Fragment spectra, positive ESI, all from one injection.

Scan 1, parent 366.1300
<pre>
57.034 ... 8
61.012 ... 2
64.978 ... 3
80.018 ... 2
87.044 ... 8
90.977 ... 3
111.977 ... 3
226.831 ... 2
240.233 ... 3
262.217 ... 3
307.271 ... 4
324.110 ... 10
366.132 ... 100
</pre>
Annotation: Formula candidates: C17H24N3O2S2+ 0.13. By mass alone: 87.044 C4H7O2+, 57.034 C3H5O+. RT = 256 s

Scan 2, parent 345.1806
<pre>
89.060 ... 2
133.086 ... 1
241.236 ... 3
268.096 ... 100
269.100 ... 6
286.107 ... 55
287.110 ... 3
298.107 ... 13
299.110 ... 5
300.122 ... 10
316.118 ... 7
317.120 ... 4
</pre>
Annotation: Tentative composition C19H25N2O4+. Confidence 0.77. RT = 258 s.
Chance of each structure for C19H21NO4 [M+NH4]+: CCCOC(=O)c1cccc(N2C(=O)C3C4CCC(C4)C3C2=O)c1 (0.12); CC(C)OC(=O)c1cccc(N2C(=O)C3C4CCC(C4)C3C2=O)c1 (0.08); CC(C)OC(=O)c1cc2cc3c4c(c2oc1=O)CCCN4CCC3 (0.04); none of these (0.76)
Annotated peaks: 268.096 = C16H14NO3+ (C3H11NO lost); 286.107 = C16H16NO4+ (C3H9N lost); 300.122 = C17H18NO4+ (C2H7N lost)

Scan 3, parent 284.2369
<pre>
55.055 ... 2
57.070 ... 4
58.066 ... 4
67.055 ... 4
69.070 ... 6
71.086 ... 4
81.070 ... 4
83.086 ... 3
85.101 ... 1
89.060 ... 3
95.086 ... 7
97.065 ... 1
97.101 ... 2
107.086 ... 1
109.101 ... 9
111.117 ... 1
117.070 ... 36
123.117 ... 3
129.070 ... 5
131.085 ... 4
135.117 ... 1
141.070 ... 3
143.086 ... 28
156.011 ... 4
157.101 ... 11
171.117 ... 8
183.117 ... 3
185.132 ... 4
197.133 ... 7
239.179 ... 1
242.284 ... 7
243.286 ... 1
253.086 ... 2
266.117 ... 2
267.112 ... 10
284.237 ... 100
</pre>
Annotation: Ion C20H30N+, likely [M+H]+ of C20H29N; structure open. Confidence 0.87. RT = 270 s.
Chance of each structure for C20H29N [M+H]+: CN(C)CCC=C1c2ccccc2CCC2CCCCC12 (0.28); none of these (0.72)
Annotated peaks: 55.055 = C4H7+; 57.070 = C4H9+; 58.066 = C3H8N+; 67.055 = C5H7+; 69.070 = C5H9+; 71.086 = C5H11+; 81.070 = C6H9+; 83.086 = C6H11+; 95.086 = C7H11+; 97.101 = C7H13+; 109.101 = C8H13+; 117.070 = C9H9+; 123.117 = C9H15+; 129.070 = C10H9+; 131.085 = C10H11+; 141.070 = C11H9+; 143.086 = C11H11+; 157.101 = C12H13+; 171.117 = C13H15+; 183.117 = C14H15+; 185.132 = C14H17+ (C6H13N lost); 197.133 = C15H17+ (C5H13N lost); 284.237 = C20H30N+ precursor

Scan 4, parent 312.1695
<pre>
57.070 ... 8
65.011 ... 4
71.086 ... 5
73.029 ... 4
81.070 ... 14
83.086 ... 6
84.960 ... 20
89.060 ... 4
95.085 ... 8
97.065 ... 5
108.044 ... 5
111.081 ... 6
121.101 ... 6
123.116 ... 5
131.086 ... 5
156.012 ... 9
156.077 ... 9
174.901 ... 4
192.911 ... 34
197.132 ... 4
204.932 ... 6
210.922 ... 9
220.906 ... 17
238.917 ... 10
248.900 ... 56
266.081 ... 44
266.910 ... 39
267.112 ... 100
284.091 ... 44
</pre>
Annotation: Neutral losses: C2H7N to 267.112. By mass alone: 121.101 C9H13+, 111.081 C7H11O+, 95.085 C7H11+, 83.086 C6H11+, 81.070 C6H9+, 57.070 C4H9+. RT = 270 s

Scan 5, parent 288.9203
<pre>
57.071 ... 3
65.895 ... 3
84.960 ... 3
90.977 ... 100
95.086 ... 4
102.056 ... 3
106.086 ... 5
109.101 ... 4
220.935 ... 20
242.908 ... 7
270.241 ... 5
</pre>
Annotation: Reads as inorganic or metal-containing ion. This scan alone may not settle the call. Confidence 0.78. RT = 274 s

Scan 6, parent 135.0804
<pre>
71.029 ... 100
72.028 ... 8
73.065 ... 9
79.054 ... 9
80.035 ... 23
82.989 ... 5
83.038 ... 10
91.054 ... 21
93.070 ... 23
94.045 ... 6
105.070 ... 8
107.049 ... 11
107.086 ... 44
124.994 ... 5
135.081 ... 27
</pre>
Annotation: Composition C9H11O+; not identified further. RT = 274 s

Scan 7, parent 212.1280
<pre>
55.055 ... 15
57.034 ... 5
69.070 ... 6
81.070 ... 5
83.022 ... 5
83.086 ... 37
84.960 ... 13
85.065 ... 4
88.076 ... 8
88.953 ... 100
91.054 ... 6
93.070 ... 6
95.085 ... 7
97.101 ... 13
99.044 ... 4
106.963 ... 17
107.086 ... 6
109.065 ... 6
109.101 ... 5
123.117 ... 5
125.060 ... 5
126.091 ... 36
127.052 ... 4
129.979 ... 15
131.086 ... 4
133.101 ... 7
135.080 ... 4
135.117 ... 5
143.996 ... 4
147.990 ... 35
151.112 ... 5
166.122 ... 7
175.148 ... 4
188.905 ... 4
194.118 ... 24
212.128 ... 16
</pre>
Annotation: Tentative composition C11H18NO3+. RT = 275 s

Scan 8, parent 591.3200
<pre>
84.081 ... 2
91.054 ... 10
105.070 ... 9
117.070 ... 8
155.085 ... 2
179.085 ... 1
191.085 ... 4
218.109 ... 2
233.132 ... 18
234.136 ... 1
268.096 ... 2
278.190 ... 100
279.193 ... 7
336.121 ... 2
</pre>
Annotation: Tentative composition C38H43N2O4+. Confidence 0.71. RT = 284 s.
Annotated peaks: 91.054 = C7H7+; 105.070 = C8H9+; 117.070 = C9H9+; 191.085 = C15H11+; 233.132 = C18H17+; 278.190 = C20H24N+

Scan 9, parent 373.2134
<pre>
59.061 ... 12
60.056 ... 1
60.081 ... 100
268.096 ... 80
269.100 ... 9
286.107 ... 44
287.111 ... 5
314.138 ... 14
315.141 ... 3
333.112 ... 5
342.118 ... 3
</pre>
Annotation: Formula candidates: C21H29N2O4+ 0.08. By mass alone: 60.081 C3H10N+, 59.061 C2H7N2+. RT = 285 s

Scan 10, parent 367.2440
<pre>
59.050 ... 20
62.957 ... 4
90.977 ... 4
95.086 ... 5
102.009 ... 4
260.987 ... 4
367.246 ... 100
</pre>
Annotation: Tentative composition C19H36NaO5+. Another ion of the same compound would help confirm this. Confidence 0.66. RT = 289 s.
Annotated peaks: 59.050 = C3H7O+; 95.086 = C7H11+; 367.246 = C19H36NaO5+ precursor

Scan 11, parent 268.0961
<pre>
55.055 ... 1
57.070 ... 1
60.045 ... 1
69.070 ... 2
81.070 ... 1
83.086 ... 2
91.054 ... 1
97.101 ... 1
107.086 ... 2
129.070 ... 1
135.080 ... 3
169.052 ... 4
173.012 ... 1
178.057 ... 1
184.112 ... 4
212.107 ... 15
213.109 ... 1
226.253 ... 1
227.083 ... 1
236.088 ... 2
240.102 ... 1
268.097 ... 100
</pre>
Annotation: Tentative composition C16H14NO3+. Confidence 0.67. RT = 290 s.
Chance of each structure: Coumarin 343, O=C(O)c1cc2cc3c4c(c2oc1=O)CCCN4CCC3 as [M+H-H2O]+ (0.44); Cc1cc(=O)oc2c1c(=O)n1c3c(cccc23)CCC1 as [M+H]+ (0.04); none of these (0.52)
Annotated peaks: 55.055 = C4H7+; 60.045 = C2H6NO+; 81.070 = C6H9+; 91.054 = C7H7+; 129.070 = C10H9+; 169.052 = C11H7NO+•; 184.112 = C13H14N+ (C3O3 lost); 212.107 = C14H14NO+ (C2O2 lost); 240.102 = C15H14NO2+ (CO lost); 268.097 = C16H14NO3+ precursor

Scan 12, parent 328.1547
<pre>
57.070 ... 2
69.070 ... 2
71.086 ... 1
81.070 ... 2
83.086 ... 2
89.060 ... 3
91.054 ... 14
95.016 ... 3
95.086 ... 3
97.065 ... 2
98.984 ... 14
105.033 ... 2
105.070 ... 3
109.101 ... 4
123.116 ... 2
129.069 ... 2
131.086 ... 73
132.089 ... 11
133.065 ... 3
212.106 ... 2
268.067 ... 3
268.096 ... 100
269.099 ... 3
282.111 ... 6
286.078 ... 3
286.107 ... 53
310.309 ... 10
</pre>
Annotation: Ion C19H22NO4+, likely [M+H]+ of C19H21NO4; structure open. Confidence 0.74. RT = 301 s.
Annotated peaks: 91.054 = C7H7+; 131.086 = C10H11+; 268.096 = C16H14NO3+ (C3H8O lost); 282.111 = C17H16NO3+ (C2H6O lost); 286.107 = C16H16NO4+ (C3H6 lost)

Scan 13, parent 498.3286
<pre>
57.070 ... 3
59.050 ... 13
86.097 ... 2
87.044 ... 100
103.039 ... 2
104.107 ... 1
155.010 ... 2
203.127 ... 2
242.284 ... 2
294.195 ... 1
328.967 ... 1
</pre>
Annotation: Ion C23H48NO10+, likely [M+NH4]+ of C23H44O10; structure open. Confidence 0.81. RT = 306 s.
Chance of each structure for C23H44O10 [M+NH4]+: CC(COC(C)COC(C)COC(C)COC(C)COC(C)COC(C)COC=O)OC=O (in silico) (0.17); none of these (0.83)
Annotated peaks: 59.050 = C3H7O+; 87.044 = C4H7O2+

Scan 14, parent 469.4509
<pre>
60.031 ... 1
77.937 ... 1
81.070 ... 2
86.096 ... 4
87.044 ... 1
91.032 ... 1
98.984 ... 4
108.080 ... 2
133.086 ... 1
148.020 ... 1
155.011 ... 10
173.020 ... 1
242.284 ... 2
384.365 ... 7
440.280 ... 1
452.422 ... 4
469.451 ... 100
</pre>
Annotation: By mass alone: 133.086 C6H13O3+, 108.080 C7H10N+, 87.044 C4H7O2+, 86.096 C5H12N+, 81.070 C6H9+. Often a marker: 86.096 (leucine or isoleucine immonium); isomers are possible. RT = 311 s

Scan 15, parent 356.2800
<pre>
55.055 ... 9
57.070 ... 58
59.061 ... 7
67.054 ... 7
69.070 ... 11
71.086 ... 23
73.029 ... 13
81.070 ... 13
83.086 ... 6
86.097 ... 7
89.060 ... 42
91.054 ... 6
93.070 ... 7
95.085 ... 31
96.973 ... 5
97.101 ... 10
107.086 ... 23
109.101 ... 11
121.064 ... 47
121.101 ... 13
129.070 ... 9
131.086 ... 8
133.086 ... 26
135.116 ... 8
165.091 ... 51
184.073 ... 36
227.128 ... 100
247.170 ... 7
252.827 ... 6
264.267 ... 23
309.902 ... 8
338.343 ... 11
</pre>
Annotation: Formula candidates: C20H38NO4+ 0.77. If C20H38NO4+: peaks explained: 264.267 C18H34N+, 227.128 C12H19O4+, 165.091 C10H13O2+, 135.116 C10H15+, 131.086 C10H11+, 129.070 C10H9+, 121.101 C9H13+, 121.064 C8H9O+, 109.101 C8H13+, 107.086 C8H11+, 97.101 C7H13+, 95.085 C7H11+, 93.070 C7H9+, 91.054 C7H7+, 83.086 C6H11+, 81.070 C6H9+, 73.029 C3H5O2+, 71.086 C5H11+, 69.070 C5H9+, 67.054 C5H7+, 57.070 C4H9+, 55.055 C4H7+. RT = 317 s

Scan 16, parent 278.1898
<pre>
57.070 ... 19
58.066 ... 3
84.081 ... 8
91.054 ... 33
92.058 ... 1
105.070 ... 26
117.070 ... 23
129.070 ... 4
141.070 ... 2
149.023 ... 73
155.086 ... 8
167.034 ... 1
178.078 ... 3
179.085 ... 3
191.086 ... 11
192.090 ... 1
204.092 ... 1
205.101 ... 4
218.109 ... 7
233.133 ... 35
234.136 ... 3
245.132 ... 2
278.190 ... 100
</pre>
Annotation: Composition C20H24N+; not identified further. Likely class: Dibenzocycloheptenes. Confidence 1.00. RT = 320 s.
Annotated peaks: 57.070 = C4H9+; 58.066 = C3H8N+; 84.081 = C5H10N+; 91.054 = C7H7+; 105.070 = C8H9+; 117.070 = C9H9+; 129.070 = C10H9+; 155.086 = C12H11+; 179.085 = C14H11+ (C6H13N lost); 191.086 = C15H11+ (C5H13N lost); 205.101 = C16H13+ (C4H11N lost); 233.133 = C18H17+ (C2H7N lost); 278.190 = C20H24N+ precursor

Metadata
Source: Homo sapiens
Instrument: Q Exactive
This injection: method: C18 positive ESI, Q Exactive
Project: Amerindians UrbanizationGradient
